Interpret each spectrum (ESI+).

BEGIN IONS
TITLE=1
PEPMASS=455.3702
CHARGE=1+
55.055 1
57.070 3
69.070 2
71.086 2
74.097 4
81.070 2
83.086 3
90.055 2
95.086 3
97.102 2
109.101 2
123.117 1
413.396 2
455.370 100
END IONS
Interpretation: Ion C25H52NaO5+, likely [M+Na]+ of C25H52O5; structure open. Another ion of the same compound would help confirm this. Estimated probability 0.72. RT = 10.7 min.
Peaks: 55.055 = C4H7+ | 57.070 = C4H9+ | 69.070 = C5H9+ | 71.086 = C5H11+ | 81.070 = C6H9+ | 83.086 = C6H11+ | 95.086 = C7H11+ | 97.102 = C7H13+ | 109.101 = C8H13+ | 455.370 = C25H52NaO5+ (precursor)

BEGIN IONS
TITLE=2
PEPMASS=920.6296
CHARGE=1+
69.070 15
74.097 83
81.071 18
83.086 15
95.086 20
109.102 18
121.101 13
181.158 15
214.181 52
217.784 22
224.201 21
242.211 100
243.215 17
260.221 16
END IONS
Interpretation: Fragments with one fitting formula: 109.102 C8H13+, 95.086 C7H11+, 83.086 C6H11+. No formula scored well. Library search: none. RT = 10.7 min

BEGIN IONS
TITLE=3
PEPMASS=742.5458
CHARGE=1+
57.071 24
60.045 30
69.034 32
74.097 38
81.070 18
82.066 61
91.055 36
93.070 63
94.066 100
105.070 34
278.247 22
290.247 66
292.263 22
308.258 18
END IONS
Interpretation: Formula candidates: C41H76NO10+ 0.74. Top candidate: [M+H]+ of C41H75NO10. Under C41H76NO10+: fragments: 308.258 C19H34NO2+, 292.263 C19H34NO+, 290.247 C19H32NO+, 278.247 C18H32NO+, 105.070 C8H9+, 94.066 C6H8N+, 93.070 C7H9+, 91.055 C7H7+, 82.066 C5H8N+, 81.070 C6H9+, 74.097 C4H12N+, 69.034 C4H5O+, 60.045 C2H6NO+, 57.071 C4H9+. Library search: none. RT = 10.7 min

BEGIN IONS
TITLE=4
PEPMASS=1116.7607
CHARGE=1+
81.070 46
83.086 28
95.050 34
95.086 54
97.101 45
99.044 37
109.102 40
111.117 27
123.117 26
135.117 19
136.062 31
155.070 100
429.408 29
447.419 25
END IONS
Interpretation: Fragments with one fitting formula: 155.070 C8H11O3+, 136.062 C5H6N5+, 111.117 C8H15+, 109.102 C8H13+, 99.044 C5H7O2+, 97.101 C7H13+, 95.086 C7H11+, 95.050 C6H7O+, 83.086 C6H11+. Commonly read as 136.062 (protonated adenine), though other structures fit. No formula scored well. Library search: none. RT = 10.7 min

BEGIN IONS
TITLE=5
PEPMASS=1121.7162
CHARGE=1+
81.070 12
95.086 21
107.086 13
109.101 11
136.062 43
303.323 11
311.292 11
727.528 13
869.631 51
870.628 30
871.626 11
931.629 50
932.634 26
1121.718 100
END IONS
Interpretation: Fragments with one fitting formula: 136.062 C5H6N5+, 109.101 C8H13+, 107.086 C8H11+, 95.086 C7H11+, 81.070 C6H9+. Commonly read as 136.062 (protonated adenine), though other structures fit. No formula scored well. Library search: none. RT = 10.7 min

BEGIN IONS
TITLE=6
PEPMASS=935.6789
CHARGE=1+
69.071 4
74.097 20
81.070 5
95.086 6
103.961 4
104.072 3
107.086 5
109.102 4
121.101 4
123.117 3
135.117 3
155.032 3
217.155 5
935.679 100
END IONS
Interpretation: Fragments with one fitting formula: 109.102 C8H13+, 107.086 C8H11+, 95.086 C7H11+, 81.070 C6H9+. No formula scored well. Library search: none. RT = 10.7 min

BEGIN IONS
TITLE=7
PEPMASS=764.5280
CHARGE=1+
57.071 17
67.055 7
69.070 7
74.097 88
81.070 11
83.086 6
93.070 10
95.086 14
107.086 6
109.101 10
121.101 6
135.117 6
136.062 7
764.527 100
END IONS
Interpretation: Fragments with one fitting formula: 136.062 C5H6N5+, 109.101 C8H13+, 107.086 C8H11+, 95.086 C7H11+, 93.070 C7H9+, 83.086 C6H11+, 69.070 C5H9+. No formula scored well. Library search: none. RT = 10.7 min

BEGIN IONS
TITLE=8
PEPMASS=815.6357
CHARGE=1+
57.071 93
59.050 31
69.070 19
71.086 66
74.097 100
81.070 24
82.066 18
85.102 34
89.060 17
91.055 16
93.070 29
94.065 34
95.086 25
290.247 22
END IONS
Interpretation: Fragments with one fitting formula: 95.086 C7H11+, 94.065 C6H8N+, 93.070 C7H9+, 91.055 C7H7+, 89.060 C4H9O2+, 85.102 C6H13+, 82.066 C5H8N+, 81.070 C6H9+. Commonly read as 91.055 (benzyl or tropylium), 89.060 (polyethylene glycol unit), though other structures fit. No formula scored well. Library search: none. RT = 10.7 min

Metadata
Source given for the study: environmental samples
MS platform: Q Exactive HF
Preparation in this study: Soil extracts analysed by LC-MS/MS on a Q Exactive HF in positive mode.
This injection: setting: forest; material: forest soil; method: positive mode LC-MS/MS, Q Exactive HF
Title: Tuebingen Forest Soil Meta-Metabolome
Accession: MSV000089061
